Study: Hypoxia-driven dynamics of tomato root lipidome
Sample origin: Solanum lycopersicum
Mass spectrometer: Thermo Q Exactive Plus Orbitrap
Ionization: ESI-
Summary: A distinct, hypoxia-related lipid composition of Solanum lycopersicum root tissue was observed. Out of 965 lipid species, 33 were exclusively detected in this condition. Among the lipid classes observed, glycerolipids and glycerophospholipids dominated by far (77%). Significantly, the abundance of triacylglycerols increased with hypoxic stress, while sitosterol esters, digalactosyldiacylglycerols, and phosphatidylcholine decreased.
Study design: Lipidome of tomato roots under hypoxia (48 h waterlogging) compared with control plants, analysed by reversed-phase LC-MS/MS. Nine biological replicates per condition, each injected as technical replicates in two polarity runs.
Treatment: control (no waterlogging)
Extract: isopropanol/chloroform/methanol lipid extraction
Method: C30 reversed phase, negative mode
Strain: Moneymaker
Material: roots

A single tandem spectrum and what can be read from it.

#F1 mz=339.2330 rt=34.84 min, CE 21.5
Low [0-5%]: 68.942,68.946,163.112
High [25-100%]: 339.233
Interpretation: The ion is C23H31O2-.
